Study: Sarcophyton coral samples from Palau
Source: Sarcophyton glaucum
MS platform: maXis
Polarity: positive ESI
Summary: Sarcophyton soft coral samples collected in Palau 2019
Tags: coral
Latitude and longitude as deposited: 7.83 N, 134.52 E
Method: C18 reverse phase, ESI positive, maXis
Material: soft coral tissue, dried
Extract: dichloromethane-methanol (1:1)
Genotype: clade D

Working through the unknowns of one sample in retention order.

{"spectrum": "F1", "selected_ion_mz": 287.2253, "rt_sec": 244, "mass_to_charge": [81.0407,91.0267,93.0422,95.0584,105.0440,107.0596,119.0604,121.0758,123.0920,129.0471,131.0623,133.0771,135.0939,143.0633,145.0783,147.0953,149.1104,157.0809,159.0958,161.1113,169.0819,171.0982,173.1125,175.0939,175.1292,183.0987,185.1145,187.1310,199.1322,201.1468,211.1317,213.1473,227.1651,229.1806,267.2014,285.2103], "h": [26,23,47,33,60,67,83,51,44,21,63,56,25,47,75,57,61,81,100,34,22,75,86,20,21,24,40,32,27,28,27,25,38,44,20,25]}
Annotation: By mass alone: 123.0920 C7H11N2+. Formula: undetermined. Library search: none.

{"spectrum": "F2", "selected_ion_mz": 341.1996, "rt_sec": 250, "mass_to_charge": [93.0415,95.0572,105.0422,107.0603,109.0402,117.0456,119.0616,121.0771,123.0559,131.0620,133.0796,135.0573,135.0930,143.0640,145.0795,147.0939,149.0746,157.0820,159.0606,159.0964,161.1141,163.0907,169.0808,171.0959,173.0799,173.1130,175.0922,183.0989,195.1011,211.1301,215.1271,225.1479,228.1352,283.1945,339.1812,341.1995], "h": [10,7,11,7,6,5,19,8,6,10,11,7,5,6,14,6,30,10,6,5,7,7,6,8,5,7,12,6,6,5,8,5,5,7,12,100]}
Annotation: By mass alone: 123.0559 C6H7N2O+, 109.0402 C5H5N2O+, 107.0603 C6H7N2+. Formula: undetermined. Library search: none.

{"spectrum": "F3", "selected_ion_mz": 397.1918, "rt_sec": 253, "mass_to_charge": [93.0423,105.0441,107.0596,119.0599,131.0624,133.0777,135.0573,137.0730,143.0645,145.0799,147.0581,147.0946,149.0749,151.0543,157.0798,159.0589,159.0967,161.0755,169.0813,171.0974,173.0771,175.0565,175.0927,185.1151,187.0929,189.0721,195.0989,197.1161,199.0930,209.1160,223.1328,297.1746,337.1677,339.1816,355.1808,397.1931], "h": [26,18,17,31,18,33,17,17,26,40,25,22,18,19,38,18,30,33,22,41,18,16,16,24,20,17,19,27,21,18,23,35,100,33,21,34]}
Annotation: Mass differences fit C2H2O to 355.1808. By mass alone: 119.0599 C7H7N2+. Formula: undetermined. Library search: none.

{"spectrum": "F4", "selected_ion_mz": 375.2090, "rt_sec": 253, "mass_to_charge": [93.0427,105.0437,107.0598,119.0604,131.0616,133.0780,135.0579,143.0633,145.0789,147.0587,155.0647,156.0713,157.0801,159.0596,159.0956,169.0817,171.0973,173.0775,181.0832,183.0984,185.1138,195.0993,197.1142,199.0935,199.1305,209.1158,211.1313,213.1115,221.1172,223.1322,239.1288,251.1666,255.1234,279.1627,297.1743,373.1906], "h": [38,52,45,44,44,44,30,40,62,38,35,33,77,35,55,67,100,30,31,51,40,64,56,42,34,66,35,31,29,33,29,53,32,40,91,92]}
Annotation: By mass alone: 119.0604 C7H7N2+, 107.0598 C6H7N2+. Formula: undetermined. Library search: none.

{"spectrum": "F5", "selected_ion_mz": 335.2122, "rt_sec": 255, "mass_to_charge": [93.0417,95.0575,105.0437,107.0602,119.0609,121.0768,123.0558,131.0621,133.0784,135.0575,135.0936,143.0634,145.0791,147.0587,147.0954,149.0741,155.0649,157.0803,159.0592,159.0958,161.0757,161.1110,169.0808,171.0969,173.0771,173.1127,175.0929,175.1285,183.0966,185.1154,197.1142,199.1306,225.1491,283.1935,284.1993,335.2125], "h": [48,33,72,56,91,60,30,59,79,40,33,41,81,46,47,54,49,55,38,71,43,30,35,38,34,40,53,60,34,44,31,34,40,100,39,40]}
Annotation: By mass alone: 123.0558 C6H7N2O+, 119.0609 C7H7N2+, 107.0602 C6H7N2+. Formula: undetermined. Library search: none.

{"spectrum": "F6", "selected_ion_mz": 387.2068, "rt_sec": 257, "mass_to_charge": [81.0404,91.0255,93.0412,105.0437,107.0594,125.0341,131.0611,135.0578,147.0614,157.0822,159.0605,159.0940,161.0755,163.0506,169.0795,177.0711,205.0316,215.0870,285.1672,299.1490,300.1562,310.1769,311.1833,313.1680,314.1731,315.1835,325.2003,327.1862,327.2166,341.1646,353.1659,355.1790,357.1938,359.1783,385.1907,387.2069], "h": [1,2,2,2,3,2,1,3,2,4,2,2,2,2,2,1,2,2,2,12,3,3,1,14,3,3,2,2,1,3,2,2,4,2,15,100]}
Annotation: Mass differences fit CH4O to 355.1790, C2H6O to 341.1646. By mass alone: 125.0341 C5H5N2O2+. Formula: undetermined. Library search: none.

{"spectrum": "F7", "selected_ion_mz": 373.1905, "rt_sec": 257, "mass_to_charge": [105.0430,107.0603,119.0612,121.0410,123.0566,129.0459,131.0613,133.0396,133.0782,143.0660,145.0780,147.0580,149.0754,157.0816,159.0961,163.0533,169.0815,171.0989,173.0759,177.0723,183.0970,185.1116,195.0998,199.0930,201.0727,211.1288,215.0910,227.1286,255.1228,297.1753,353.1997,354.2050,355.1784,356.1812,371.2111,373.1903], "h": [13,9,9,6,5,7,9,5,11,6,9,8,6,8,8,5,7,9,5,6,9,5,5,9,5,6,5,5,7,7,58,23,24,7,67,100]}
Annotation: Mass differences fit H2O to 355.1784. By mass alone: 107.0603 C6H7N2+. Formula: undetermined. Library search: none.

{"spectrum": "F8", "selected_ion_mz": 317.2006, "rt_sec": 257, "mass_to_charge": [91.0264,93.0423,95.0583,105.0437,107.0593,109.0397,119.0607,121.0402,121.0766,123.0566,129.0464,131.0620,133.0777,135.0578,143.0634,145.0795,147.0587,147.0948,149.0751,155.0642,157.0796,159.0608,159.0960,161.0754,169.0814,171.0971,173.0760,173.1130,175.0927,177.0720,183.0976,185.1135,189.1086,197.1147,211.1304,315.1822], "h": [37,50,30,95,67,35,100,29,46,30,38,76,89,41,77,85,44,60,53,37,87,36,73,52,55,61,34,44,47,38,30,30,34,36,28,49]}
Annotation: By mass alone: 119.0607 C7H7N2+, 109.0397 C5H5N2O+. Formula: undetermined. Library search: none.

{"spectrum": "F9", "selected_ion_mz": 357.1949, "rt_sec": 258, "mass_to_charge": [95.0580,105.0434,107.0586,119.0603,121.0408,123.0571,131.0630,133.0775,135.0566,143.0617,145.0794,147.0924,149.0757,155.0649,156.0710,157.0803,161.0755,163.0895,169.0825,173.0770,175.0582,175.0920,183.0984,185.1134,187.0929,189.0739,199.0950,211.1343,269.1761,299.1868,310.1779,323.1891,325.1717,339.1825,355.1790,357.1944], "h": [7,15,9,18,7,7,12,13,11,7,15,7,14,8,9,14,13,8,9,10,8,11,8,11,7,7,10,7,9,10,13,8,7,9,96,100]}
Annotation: Likely iron adduct ion: FeC15H36NO3Na+. A better scan would help confirm this. (p = 0.63)

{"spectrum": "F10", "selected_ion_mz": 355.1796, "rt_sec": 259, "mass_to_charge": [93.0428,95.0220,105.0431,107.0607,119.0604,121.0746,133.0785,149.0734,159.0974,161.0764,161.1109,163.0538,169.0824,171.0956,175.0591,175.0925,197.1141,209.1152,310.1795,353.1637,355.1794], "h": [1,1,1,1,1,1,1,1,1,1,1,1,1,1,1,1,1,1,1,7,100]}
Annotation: By mass alone: 119.0604 C7H7N2+, 107.0607 C6H7N2+. Formula: undetermined. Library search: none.

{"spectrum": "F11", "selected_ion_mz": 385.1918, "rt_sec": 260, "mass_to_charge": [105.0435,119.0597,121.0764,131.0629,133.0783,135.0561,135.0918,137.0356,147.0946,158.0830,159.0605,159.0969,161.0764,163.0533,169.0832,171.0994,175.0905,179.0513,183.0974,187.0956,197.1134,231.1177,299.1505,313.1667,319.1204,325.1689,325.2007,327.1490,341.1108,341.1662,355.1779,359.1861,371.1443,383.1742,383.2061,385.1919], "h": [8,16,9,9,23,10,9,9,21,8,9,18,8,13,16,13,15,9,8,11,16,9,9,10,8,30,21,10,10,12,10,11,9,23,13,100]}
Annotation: Mass differences fit C2H4O2 to 325.1689. By mass alone: 135.0918 C8H11N2+. Formula: undetermined. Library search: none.

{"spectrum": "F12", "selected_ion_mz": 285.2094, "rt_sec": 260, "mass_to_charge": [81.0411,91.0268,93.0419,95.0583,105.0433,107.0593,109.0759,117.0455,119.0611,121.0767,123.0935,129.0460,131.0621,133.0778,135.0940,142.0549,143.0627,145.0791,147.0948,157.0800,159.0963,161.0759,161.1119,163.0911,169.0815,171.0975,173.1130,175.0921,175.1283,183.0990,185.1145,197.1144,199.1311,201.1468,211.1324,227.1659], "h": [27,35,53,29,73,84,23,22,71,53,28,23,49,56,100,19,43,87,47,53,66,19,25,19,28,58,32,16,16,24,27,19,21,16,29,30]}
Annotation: By mass alone: 109.0759 C6H9N2+. Formula: undetermined. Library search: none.

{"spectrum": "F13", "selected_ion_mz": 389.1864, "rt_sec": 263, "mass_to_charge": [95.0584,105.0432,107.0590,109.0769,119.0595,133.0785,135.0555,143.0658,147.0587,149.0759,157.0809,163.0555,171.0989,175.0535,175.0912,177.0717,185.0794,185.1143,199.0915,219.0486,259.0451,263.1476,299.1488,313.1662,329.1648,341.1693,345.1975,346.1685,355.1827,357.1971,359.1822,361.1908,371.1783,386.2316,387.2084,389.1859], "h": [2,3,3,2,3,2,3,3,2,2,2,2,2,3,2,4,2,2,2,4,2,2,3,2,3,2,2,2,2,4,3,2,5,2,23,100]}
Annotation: Mass differences fit CO to 361.1908, C2H4O2 to 329.1648. Best ion formula, uncertain: C24H25N2O3+. A better scan would help confirm this.

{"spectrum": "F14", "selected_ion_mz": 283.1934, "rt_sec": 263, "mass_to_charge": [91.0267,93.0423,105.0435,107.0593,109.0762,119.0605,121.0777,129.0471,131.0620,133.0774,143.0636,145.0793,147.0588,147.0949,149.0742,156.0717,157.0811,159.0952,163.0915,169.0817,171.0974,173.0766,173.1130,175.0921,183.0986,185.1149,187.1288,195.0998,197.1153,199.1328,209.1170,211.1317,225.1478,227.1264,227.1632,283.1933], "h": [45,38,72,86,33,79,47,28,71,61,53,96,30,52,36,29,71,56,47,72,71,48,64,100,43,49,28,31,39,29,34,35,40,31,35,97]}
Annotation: By mass alone: 119.0605 C7H7N2+, 109.0762 C6H9N2+. Formula: undetermined. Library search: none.

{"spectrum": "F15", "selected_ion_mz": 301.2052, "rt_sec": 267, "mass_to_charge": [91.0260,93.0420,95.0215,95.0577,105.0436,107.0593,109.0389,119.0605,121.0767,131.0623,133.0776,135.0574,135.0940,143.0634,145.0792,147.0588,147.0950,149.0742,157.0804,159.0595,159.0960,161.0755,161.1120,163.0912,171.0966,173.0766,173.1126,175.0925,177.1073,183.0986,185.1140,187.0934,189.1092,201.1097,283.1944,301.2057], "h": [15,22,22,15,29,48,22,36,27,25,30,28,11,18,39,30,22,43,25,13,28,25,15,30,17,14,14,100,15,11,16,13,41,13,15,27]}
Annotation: Mass differences fit H2O to 283.1944. Formula: undetermined. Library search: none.

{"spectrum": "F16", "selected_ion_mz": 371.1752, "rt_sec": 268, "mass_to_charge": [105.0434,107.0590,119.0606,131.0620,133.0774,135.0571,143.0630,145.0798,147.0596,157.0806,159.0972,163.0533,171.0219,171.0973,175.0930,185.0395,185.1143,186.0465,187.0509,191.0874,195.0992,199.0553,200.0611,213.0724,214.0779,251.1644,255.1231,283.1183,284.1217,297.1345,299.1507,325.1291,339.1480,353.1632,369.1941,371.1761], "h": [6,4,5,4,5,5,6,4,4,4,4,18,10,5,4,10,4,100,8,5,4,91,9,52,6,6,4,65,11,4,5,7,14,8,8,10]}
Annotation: Mass differences fit CH4O to 339.1480. By mass alone: 119.0606 C7H7N2+. Formula: undetermined. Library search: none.
